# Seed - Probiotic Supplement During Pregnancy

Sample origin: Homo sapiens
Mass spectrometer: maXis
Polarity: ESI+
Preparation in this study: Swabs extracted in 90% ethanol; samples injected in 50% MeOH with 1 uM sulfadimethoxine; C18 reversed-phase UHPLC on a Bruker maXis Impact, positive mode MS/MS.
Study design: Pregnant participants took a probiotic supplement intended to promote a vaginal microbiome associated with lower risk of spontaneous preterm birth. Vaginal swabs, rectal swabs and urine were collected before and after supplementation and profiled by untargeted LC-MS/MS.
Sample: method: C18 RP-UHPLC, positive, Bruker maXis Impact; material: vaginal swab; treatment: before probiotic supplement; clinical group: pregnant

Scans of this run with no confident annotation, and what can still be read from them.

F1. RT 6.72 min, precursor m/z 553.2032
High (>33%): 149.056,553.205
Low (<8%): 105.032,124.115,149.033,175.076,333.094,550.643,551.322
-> Ion C28H34NaO10+, likely [M+Na]+ of C28H34O10; structure open. A better scan would help confirm this.
Fragment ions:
- 149.056 = C7H10NaO2+
- 175.076 = C11H11O2+
- 553.205 = precursor
Possible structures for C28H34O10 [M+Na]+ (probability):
- 0.26 bis[2-(2-benzoyloxyethoxy)ethyl] hexanedioate, O=C(CCCCC(=O)OCCOCCOC(=O)c1ccccc1)OCCOCCOC(=O)c1ccccc1
- 0.74 not listed

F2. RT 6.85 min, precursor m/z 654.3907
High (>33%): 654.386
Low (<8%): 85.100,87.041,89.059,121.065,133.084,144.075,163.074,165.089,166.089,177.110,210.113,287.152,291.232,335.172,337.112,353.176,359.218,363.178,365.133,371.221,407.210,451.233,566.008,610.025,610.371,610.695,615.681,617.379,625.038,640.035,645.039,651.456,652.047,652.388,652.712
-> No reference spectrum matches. No confident formula. Fragments with one fitting formula: 144.075 C5H10N3O2+, 89.059 C4H9O2+, 85.100 C6H13+. Often a marker: 89.059 (polyethylene glycol unit); isomers are possible.

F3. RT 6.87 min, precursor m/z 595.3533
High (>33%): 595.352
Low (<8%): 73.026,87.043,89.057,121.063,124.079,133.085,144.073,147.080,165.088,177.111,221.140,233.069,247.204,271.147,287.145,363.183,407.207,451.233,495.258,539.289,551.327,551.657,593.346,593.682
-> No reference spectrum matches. No confident formula. Mass differences fit C4H8 to 539.289. Fragments with one fitting formula: 87.043 C4H7O2+.

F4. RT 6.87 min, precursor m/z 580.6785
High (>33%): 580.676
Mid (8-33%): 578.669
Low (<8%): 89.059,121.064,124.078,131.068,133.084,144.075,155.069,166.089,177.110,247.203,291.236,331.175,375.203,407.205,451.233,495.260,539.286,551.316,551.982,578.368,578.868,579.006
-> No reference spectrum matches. No confident formula. Fragments with one fitting formula: 144.075 C5H10N3O2+, 89.059 C4H9O2+. Often a marker: 89.059 (polyethylene glycol unit); isomers are possible.

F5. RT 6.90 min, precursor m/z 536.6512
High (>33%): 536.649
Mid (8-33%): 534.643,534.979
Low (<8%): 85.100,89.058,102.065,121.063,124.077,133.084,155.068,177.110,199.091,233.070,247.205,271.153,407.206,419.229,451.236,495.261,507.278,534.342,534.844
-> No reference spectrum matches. No confident formula. Fragments with one fitting formula: 89.058 C4H9O2+, 85.100 C6H13+. Often a marker: 89.058 (polyethylene glycol unit); isomers are possible.

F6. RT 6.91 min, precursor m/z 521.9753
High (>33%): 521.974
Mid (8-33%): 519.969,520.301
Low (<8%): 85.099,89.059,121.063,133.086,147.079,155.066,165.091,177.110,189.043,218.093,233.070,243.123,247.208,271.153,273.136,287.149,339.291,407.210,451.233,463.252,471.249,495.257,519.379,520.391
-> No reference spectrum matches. No confident formula. Fragments with one fitting formula: 89.059 C4H9O2+, 85.099 C6H13+.

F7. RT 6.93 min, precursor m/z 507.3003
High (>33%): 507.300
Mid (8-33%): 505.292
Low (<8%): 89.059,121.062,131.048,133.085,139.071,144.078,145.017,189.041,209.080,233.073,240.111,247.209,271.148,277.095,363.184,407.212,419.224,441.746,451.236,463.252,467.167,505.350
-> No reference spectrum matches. No confident formula. Mass differences fit C4H8 to 451.236. Fragments with one fitting formula: 89.059 C4H9O2+.

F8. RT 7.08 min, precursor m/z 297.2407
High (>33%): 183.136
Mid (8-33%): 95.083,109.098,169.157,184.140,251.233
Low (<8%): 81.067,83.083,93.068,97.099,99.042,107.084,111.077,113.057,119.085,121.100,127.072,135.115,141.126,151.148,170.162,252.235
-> Ion formula probably C18H33O3+. A better scan would help confirm this. Some main peaks are unassigned, so the spectrum may be mixed.
